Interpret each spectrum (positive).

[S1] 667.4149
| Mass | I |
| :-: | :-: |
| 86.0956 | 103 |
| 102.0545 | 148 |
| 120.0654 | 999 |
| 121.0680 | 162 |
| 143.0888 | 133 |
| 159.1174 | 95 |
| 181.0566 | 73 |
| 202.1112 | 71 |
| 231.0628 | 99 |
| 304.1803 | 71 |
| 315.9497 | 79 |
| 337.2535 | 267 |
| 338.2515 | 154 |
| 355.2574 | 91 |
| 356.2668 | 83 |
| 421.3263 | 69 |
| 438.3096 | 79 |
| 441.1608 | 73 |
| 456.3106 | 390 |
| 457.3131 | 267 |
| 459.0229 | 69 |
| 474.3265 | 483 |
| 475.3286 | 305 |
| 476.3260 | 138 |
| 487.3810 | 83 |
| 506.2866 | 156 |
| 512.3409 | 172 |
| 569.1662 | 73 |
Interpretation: Fragments with one fitting formula: 159.1174 C12H15+, 120.0654 C4H10NO3+, 102.0545 C4H8NO2+. RT 5.3 min.

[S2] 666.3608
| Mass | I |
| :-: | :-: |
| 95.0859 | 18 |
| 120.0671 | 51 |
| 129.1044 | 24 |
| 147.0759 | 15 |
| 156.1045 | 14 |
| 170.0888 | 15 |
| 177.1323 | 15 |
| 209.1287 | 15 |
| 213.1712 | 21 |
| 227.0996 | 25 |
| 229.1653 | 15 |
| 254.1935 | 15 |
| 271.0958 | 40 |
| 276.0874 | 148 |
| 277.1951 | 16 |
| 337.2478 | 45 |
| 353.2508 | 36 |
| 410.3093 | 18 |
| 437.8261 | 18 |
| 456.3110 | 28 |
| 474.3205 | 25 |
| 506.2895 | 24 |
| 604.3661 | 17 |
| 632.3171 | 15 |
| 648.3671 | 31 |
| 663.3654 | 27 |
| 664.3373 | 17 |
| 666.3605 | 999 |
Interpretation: Fragments with one fitting formula: 120.0671 C4H10NO3+, 95.0859 C7H11+. RT 5.4 min.

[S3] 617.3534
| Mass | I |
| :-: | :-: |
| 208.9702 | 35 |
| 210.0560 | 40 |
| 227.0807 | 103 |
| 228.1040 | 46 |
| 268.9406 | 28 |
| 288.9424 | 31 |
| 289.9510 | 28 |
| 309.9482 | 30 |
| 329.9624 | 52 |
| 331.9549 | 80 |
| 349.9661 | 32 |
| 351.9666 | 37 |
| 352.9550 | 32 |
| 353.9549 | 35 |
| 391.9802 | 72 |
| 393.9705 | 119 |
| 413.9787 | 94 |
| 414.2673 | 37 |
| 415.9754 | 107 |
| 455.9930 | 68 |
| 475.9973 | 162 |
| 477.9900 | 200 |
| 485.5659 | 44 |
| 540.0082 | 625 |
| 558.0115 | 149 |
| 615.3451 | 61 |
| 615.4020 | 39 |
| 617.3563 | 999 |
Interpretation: Best ion formula, uncertain: C35H50N2NaO6+. This scan alone may not settle the call. Much of the strong signal is not assigned to this ion. RT 5.0 min.

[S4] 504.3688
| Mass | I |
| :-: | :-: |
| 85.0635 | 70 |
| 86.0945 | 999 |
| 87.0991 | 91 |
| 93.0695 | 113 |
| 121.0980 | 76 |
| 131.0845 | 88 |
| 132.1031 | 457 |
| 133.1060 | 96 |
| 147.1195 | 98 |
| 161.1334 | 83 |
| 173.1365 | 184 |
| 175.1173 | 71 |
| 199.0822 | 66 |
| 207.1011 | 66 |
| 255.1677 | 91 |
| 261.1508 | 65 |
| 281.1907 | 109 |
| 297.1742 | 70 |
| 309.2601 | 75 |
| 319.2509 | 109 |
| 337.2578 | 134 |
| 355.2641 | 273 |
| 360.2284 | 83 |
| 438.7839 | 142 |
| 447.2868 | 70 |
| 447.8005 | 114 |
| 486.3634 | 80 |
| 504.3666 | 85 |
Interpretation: Ion C30H50NO5+, likely [M+H]+ of C30H49NO5; structure open. Much of the strong signal is not assigned to this ion. RT 5.4 min.

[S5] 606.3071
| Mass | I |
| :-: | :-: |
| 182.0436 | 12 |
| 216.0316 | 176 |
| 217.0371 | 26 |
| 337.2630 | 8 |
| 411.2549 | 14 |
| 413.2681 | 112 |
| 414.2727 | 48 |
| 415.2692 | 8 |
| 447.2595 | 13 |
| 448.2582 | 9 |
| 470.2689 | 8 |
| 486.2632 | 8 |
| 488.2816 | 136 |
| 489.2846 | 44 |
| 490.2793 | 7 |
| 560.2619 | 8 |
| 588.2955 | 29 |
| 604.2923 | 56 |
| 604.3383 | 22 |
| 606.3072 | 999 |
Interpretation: Best ion formula, uncertain: C30H49NNaO8S+. RT 5.5 min.
Assigned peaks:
- m/z 606.3072 C30H49NNaO8S+ (precursor)
- m/z 447.2595 C26H39O4S+
- m/z 413.2681 C24H38NaO4+
- m/z 182.0436 C6H9NNaO4+

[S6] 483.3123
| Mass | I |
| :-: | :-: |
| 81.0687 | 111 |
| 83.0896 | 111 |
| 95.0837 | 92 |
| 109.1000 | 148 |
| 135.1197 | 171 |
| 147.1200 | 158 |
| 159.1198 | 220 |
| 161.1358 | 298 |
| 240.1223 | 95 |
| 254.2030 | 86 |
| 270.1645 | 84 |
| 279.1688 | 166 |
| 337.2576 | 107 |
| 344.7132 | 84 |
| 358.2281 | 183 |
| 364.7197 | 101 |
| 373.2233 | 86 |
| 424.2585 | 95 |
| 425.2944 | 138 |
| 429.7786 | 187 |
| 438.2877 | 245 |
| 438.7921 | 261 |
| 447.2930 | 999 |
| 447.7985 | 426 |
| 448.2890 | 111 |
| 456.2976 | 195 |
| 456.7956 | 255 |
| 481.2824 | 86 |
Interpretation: Mass differences fit 2 H2O to 447.2930, C6H10O4 to 337.2576. RT 5.4 min.

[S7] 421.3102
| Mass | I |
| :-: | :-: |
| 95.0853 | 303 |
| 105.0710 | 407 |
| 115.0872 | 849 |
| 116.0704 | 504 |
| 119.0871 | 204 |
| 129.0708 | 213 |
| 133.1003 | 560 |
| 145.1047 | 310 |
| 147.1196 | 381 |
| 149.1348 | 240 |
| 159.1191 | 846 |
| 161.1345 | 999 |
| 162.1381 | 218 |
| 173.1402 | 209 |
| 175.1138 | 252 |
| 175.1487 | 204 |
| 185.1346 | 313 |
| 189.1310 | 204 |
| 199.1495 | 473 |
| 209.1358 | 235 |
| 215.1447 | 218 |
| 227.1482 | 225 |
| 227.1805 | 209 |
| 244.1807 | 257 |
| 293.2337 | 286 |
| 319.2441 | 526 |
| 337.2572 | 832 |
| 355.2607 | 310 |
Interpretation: Fragments with one fitting formula: 173.1402 C7H17N4O+, 129.0708 C10H9+, 119.0871 C9H11+, 116.0704 C5H10NO2+, 115.0872 C5H11N2O+, 105.0710 C8H9+, 95.0853 C7H11+. RT 5.3 min.

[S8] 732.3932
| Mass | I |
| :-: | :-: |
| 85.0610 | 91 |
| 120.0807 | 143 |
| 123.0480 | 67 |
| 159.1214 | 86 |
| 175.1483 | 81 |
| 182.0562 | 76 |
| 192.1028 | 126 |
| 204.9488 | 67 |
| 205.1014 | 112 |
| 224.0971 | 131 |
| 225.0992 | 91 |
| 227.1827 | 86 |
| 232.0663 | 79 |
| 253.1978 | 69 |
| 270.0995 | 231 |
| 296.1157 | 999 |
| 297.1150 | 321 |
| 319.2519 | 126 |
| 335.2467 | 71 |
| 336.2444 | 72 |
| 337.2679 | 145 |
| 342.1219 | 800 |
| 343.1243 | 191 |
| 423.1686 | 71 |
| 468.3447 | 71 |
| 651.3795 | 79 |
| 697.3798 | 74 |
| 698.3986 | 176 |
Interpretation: Best ion formula, uncertain: C39H58NO12+. This scan alone may not settle the call. RT 5.6 min.
Assigned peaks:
- m/z 651.3795 C35H55O11+ (loss of C4H3NO)
- m/z 423.1686 C21H27O9+
- m/z 342.1219 C15H20NO8+
- m/z 319.2519 C20H33NO2+•
- m/z 297.1150 C18H17O4+
- m/z 296.1157 C14H18NO6+
- m/z 270.0995 C12H16NO6+
- m/z 253.1978 C19H25+
- m/z 232.0663 C5H14NO9+
- m/z 225.0992 C8H17O7+
- m/z 205.1014 C16H13+
- m/z 204.9488 CHO12+
- m/z 192.1028 C11H14NO2+
- m/z 175.1483 C13H19+

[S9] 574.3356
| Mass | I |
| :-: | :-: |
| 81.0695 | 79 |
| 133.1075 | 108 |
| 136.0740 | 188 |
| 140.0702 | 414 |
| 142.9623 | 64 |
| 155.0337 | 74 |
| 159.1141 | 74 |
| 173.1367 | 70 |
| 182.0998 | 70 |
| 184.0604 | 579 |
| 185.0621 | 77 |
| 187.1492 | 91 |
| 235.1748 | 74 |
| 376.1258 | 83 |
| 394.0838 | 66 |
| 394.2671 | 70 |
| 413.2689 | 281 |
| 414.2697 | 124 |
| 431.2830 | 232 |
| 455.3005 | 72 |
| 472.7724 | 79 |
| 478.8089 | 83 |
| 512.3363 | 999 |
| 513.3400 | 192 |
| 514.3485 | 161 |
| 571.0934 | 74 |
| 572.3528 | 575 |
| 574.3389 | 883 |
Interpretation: Fragments with one fitting formula: 81.0695 C6H9+. RT 5.8 min.

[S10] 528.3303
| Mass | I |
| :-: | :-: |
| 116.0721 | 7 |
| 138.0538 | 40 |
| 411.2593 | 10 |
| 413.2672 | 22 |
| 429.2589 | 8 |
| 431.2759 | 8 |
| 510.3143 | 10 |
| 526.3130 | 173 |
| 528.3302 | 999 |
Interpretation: Best ion formula, uncertain: C29H47NNaO6+. RT 4.6 min.

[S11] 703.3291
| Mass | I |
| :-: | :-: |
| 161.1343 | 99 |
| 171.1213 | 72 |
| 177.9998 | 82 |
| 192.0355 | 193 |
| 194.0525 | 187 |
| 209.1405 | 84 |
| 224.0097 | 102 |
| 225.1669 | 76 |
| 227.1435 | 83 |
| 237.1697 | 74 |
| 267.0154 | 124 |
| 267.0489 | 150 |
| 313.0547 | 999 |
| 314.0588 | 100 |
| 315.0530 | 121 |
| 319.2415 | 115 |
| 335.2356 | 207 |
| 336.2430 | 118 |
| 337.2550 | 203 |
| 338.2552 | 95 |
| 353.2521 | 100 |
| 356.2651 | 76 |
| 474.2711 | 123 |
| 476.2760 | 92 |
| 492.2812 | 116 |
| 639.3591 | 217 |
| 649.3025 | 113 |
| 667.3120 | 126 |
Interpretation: Mass differences fit 2 H2O to 667.3120, 3 H2O to 649.3025. Fragments with one fitting formula: 161.1343 C12H17+. RT 4.6 min.

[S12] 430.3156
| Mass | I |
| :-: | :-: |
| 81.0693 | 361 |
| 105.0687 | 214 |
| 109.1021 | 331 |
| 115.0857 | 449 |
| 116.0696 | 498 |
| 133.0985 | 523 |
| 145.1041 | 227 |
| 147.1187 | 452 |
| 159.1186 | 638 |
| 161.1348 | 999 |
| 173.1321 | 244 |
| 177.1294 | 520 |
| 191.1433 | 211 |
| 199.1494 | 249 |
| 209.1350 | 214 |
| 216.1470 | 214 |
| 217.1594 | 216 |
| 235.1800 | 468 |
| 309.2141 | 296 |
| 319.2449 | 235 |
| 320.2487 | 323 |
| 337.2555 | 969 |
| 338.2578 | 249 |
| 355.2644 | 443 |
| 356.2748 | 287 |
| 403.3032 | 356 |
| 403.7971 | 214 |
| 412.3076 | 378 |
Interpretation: Mass differences fit H2O to 412.3076. Fragments with one fitting formula: 159.1186 C12H15+, 147.1187 C11H15+, 109.1021 C8H13+. RT 5.3 min.

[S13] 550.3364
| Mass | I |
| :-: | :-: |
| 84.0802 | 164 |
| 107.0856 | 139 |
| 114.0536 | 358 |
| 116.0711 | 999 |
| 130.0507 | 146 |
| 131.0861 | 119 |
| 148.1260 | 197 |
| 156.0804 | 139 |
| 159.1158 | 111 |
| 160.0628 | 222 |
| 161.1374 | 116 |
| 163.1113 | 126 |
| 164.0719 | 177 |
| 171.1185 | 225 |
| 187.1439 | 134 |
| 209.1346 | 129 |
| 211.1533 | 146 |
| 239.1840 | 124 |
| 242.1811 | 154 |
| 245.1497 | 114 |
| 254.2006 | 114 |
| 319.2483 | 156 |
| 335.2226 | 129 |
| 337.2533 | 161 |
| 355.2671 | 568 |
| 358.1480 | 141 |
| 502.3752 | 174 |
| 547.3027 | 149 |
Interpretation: Best ion formula, uncertain: C30H48NO8+. RT 5.3 min.
Assigned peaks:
- m/z 355.2671 C24H35O2+
- m/z 337.2533 C24H33O+
- m/z 335.2226 C20H31O4+
- m/z 319.2483 C17H35O5+
- m/z 209.1346 C16H17+
- m/z 171.1185 C13H15+
- m/z 164.0719 C9H10NO2+
- m/z 148.1260 C11H16+•
- m/z 131.0861 C10H11+
- m/z 130.0507 C5H8NO3+
- m/z 116.0711 C5H10NO2+
- m/z 107.0856 C8H11+

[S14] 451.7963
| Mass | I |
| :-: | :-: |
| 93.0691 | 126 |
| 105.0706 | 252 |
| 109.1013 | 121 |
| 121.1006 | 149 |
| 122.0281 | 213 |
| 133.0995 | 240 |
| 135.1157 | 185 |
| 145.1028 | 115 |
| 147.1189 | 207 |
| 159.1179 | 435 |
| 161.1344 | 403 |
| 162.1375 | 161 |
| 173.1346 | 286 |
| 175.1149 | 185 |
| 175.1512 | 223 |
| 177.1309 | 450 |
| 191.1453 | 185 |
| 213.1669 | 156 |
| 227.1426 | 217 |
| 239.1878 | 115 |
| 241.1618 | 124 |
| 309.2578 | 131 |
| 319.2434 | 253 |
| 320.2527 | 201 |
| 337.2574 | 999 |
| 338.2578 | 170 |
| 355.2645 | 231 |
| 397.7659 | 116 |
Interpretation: Mass differences fit 3 H2O to 397.7659. Fragments with one fitting formula: 161.1344 C12H17+, 159.1179 C12H15+, 145.1028 C11H13+, 109.1013 C8H13+, 105.0706 C8H9+. RT 6.1 min.

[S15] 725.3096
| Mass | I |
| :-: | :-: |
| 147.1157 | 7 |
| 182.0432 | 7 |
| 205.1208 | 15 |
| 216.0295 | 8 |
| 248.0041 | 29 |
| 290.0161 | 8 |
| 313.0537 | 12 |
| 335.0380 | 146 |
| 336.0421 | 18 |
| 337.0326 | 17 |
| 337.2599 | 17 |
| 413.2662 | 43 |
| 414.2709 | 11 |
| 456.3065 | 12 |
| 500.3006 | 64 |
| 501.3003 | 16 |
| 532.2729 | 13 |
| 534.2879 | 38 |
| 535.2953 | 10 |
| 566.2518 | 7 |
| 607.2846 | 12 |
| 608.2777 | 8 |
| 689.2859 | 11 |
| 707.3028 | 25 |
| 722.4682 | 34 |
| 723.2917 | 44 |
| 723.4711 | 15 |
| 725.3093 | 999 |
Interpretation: Mass differences fit H2O to 707.3028. Tentative formulas, best first: C41H45N2O10+, score 0.09. RT 4.6 min.

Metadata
MS platform: maXis
Material: synthetic conjugated bile acid mixture (bile acids CA, CDCA, DCA, HDCA, UDCA, muricholic acids with amino acids)
Method: maXis Q-ToF LC-MS/MS
Run type: standard
Title: Synthetic Conjugated Bile Acid Mixtures qtof
